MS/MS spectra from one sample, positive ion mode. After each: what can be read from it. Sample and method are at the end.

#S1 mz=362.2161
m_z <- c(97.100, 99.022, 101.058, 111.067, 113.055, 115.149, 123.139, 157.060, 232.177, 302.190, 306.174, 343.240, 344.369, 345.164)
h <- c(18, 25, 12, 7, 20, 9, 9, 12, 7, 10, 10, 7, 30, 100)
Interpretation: Ion formula C17H32NO7+; adduct and structure open. This scan alone may not settle the call. It comes off at 762 s.

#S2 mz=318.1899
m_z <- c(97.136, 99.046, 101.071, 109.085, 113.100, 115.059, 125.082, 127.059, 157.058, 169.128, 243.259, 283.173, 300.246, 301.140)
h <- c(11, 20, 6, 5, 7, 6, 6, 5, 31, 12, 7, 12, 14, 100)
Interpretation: Ion formula C15H28NO6+; adduct and structure open. This scan alone may not settle the call. Some main peaks are unassigned, so the spectrum may be mixed. It comes off at 764 s.

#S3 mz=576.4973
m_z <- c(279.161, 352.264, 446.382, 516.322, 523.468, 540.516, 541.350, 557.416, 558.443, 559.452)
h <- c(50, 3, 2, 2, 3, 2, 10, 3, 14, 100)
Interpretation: Tentative composition C36H66NO4+. This scan alone may not settle the call. Some main peaks are unassigned, so the spectrum may be mixed. It comes off at 766 s.

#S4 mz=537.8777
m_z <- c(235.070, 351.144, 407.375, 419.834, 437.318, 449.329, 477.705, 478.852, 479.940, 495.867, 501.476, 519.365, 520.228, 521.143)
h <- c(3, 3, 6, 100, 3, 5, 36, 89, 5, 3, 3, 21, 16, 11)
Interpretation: Likely inorganic or metal-containing ion. This scan alone may not settle the call. Estimated probability 0.78. It comes off at 772 s.

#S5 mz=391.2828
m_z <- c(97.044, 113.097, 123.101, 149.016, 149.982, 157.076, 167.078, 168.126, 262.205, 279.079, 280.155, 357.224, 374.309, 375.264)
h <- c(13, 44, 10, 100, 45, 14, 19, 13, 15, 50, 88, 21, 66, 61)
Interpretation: Tentative composition C24H39O4+. Some main peaks are unassigned, so the spectrum may be mixed. It comes off at 779 s.

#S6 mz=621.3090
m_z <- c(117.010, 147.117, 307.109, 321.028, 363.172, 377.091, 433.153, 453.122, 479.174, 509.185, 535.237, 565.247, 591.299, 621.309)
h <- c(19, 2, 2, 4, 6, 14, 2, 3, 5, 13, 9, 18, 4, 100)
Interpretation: Likely formula C33H50O7P2 ([M+H]+, ion C33H51O7P2+). This scan alone may not settle the call. Estimated probability 0.86. It comes off at 782 s.
Candidates for C33H50O7P2 [M+H]+, with the chance of each: CC(C)(C)c1ccc(OP2OCC3(CO2)COP(=O)(Oc2ccc(C(C)(C)C)cc2C(C)(C)C)OC3)c(C(C)(C)C)c1, p=0.29; CC(C)(C)c1ccc(OP2(=O)OCC3(CO2)COP(=O)(c2ccc(C(C)(C)C)cc2C(C)(C)C)OC3)c(C(C)(C)C)c1 (in silico), p=0.03; other, p=0.68
Peak formulas, by exact mass: 147.117 C11H15+; 307.109 C16H20O4P+; 321.028 C11H15O7P2+; 363.172 C20H28O4P+; 377.091 C15H23O7P2+; 433.153 C19H31O7P2+; 453.122 C21H27O7P2+; 479.174 C24H33O6P2+; 509.185 C25H35O7P2+; 535.237 C28H41O6P2+ loss of C5H10O; 565.247 C29H43O7P2+ loss of C4H8; 591.299 C32H49O6P2+ loss of CH2O; 621.309 C33H51O7P2+ precursor

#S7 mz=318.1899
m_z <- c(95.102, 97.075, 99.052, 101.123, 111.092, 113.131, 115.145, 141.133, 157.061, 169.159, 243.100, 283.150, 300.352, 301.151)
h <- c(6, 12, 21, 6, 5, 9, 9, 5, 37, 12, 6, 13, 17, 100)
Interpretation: Ion formula C15H28NO6+; adduct and structure open. This scan alone may not settle the call. It comes off at 787 s.

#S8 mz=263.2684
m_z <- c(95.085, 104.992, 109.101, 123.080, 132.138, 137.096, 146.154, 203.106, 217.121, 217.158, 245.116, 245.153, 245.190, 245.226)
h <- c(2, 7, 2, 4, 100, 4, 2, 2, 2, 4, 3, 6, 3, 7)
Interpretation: Tentative composition C14H35N2O2+. Estimated probability 0.74. It comes off at 787 s.
Peak formulas, by exact mass: 132.138 C7H18NO+

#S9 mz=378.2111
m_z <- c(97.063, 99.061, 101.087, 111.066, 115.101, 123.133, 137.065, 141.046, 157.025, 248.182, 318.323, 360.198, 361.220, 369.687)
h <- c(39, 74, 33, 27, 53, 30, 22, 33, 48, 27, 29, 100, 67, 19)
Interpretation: Tentative composition C17H32NO8+. This scan alone may not settle the call. It comes off at 790 s.

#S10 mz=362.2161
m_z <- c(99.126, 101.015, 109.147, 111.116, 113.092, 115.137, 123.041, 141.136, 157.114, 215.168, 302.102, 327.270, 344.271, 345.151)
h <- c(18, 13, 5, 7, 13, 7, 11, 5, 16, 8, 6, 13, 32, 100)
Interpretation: Ion formula C17H32NO7+; adduct and structure open. This scan alone may not settle the call. It comes off at 791 s.

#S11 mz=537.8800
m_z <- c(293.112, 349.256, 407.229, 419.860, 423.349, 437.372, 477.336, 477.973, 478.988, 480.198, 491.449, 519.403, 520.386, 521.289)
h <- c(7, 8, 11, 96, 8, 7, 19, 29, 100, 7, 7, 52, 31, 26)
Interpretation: Tentative composition C21H10BrKNO5S2+. This scan alone may not settle the call. It comes off at 795 s.

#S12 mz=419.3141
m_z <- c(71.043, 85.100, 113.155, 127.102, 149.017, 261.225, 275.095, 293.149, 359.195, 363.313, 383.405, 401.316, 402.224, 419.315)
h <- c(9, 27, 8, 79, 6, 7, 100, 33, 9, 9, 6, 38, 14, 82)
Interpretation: Tentative composition C26H43O4+. Some main peaks are unassigned, so the spectrum may be mixed. It comes off at 797 s.

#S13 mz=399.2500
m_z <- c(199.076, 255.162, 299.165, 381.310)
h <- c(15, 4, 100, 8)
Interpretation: Tentative composition C18H40O7P+. This scan alone may not settle the call. Some main peaks are unassigned, so the spectrum may be mixed. It comes off at 798 s.

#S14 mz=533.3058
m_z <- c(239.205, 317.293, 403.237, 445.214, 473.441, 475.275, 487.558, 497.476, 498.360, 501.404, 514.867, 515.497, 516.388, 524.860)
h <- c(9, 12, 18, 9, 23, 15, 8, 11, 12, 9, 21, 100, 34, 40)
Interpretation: Tentative composition C28H46NaO8+. This scan alone may not settle the call. It comes off at 808 s.

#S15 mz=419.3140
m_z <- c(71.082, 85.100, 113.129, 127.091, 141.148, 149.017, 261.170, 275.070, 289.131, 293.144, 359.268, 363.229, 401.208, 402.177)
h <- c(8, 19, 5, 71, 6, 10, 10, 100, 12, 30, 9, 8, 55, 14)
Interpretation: Tentative composition C26H43O4+. Some main peaks are unassigned, so the spectrum may be mixed. It comes off at 825 s.

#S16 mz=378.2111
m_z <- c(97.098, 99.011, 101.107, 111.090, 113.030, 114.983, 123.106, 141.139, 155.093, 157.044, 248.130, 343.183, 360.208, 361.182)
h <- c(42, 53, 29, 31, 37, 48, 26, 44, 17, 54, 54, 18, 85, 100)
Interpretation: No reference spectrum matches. Formula: undetermined. Low-mass fragments fit 141.139 C8H17N2+, 101.107 C5H13N2+. It comes off at 828 s.

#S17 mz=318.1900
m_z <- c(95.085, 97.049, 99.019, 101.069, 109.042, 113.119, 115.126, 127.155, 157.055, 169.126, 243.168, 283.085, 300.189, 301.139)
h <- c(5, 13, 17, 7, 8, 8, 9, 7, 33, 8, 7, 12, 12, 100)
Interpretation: Ion formula C15H28NO6+; adduct and structure open. This scan alone may not settle the call. Some main peaks are unassigned, so the spectrum may be mixed. It comes off at 834 s.

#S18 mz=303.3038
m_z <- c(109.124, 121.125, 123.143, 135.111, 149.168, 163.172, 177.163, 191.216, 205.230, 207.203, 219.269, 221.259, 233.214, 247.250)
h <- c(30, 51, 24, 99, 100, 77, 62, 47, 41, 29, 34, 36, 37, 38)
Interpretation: Ion formula C22H39+; adduct and structure open. This scan alone may not settle the call. It comes off at 842 s.

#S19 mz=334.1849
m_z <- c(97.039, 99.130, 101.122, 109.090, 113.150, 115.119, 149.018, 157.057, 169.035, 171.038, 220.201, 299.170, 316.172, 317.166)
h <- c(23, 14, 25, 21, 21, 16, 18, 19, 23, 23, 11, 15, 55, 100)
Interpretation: Tentative composition C15H28NO7+. This scan alone may not settle the call. It comes off at 845 s.

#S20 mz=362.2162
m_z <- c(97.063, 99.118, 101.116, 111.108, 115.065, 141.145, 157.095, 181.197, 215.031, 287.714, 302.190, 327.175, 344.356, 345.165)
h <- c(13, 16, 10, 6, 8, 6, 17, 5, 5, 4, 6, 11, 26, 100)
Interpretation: Ion formula C17H32NO7+; adduct and structure open. This scan alone may not settle the call. It comes off at 854 s.

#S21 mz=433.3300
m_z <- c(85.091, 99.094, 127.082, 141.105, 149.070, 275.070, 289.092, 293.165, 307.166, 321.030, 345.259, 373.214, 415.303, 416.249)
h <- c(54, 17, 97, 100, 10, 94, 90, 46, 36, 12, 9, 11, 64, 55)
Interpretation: Tentative composition C27H45O4+. This scan alone may not settle the call. Some main peaks are unassigned, so the spectrum may be mixed. It comes off at 858 s.

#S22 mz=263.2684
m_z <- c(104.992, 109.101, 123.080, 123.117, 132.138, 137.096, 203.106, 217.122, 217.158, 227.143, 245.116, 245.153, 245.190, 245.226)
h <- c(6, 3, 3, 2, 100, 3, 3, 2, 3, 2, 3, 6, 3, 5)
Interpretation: Tentative composition C14H35N2O2+. Estimated probability 0.74. It comes off at 858 s.
Peak formulas, by exact mass: 132.138 C7H18NO+

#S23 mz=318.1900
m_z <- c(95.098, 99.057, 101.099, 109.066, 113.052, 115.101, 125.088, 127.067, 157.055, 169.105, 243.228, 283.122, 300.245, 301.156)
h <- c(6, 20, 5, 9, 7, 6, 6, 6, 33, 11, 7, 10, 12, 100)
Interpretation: Ion formula C15H28NO6+; adduct and structure open. This scan alone may not settle the call. Some main peaks are unassigned, so the spectrum may be mixed. It comes off at 865 s.

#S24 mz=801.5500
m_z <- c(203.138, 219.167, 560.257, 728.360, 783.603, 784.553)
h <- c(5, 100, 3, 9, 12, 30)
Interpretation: Tentative composition C48H73N4O6+. Another ion of the same compound would help confirm this. Some main peaks are unassigned, so the spectrum may be mixed. It comes off at 867 s.

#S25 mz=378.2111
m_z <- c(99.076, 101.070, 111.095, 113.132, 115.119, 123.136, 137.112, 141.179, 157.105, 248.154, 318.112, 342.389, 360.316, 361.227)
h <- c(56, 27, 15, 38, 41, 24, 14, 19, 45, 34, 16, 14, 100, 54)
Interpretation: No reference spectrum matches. Formula: undetermined. Low-mass fragments fit 113.132 C8H17+. It comes off at 868 s.

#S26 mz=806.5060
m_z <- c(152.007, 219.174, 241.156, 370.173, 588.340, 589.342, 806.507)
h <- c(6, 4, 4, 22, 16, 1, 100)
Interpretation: [M+Na]+ of C48H69N3O6; a weak lead is CC(C)Cc1cc(Cn2c(=O)n(Cc3cc(CC(C)C)c(O)c(C(C)(C)C)c3)c(=O)n(Cc3cc(CC(C)C)c(O)c(C(C)(C)C)c3)c2=O)cc(C(C)(C)C)c1O or something close to it. Likely class: Benzene and substituted derivatives. Estimated probability 0.51. It comes off at 870 s.
Candidates for C48H69N3O6 [M+Na]+, with the chance of each: Irganox 3114, CC(C)(C)c1cc(Cn2c(=O)n(Cc3cc(C(C)(C)C)c(O)c(C(C)(C)C)c3)c(=O)n(Cc3cc(C(C)(C)C)c(O)c(C(C)(C)C)c3)c2=O)cc(C(C)(C)C)c1O, p=0.30; CC(C)Cc1cc(Cn2c(=O)n(Cc3cc(CC(C)C)c(O)c(C(C)(C)C)c3)c(=O)n(Cc3cc(CC(C)C)c(O)c(C(C)(C)C)c3)c2=O)cc(C(C)(C)C)c1O, p=0.03; other, p=0.67
Peak formulas, by exact mass: 152.007 C3H3N3NaO3+; 219.174 C15H23O+; 241.156 C15H22NaO+; 370.173 C18H25N3NaO4+; 806.507 C48H69N3NaO6+ precursor

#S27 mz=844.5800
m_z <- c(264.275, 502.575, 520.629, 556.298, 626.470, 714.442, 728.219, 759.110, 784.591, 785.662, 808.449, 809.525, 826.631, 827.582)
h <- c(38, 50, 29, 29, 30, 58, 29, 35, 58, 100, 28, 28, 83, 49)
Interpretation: Tentative composition C49H83NO8P+. This scan alone may not settle the call. It comes off at 871 s.

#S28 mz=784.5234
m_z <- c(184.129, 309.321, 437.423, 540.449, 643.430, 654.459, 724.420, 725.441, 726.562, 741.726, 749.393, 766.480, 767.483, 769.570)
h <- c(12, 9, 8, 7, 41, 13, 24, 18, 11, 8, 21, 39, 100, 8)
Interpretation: Tentative composition C46H75NO7P+. This scan alone may not settle the call. It comes off at 874 s.

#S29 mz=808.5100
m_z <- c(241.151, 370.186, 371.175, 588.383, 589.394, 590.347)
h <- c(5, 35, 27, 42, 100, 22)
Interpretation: Tentative composition C48H69N3NaO6+. The selected precursor is its M+2 isotope peak. Estimated probability 0.52. It comes off at 875 s.

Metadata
Species: Homo sapiens
Acquired on: LTQ Velos ETD
Study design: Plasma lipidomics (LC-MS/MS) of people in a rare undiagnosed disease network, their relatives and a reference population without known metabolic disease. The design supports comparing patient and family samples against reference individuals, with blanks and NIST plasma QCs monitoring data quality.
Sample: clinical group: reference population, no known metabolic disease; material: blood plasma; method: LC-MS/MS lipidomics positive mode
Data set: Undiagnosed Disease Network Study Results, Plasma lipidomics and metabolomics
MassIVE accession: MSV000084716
